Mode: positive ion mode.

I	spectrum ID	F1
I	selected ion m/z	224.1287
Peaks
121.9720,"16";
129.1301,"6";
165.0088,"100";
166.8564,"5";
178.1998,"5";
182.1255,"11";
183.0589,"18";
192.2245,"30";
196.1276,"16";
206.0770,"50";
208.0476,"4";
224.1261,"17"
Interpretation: Tentative composition C12H18NO3+. A better scan would help confirm this. Much of the strong signal is not assigned to this ion. RT = 2.5 min

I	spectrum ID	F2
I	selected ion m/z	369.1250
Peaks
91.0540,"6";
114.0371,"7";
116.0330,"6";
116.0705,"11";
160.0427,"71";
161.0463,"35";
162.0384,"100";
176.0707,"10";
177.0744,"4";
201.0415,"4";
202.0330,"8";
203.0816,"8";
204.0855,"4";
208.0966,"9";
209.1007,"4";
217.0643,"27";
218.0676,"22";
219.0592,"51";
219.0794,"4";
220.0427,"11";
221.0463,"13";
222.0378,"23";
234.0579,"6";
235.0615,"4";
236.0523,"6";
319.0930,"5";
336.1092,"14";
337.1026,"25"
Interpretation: Low-mass fragments fit 116.0705 C5H10NO2+, 91.0540 C7H7+. No confident formula. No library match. RT = 2.7 min

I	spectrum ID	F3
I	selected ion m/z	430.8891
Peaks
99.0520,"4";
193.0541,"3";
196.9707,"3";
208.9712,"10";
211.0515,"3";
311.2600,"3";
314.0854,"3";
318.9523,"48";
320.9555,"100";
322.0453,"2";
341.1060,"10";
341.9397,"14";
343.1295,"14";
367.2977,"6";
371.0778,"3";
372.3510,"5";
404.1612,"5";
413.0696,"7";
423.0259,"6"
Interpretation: Reads as inorganic or metal-containing ion. A better scan would help confirm this. RT = 2.3 min

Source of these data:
Organism or sample type: Homo sapiens
Acquired on: LTQ Orbitrap Velos
Time: 0 h
Treatment: mock infection (no virus)
Material: primary lung fibroblasts
Method: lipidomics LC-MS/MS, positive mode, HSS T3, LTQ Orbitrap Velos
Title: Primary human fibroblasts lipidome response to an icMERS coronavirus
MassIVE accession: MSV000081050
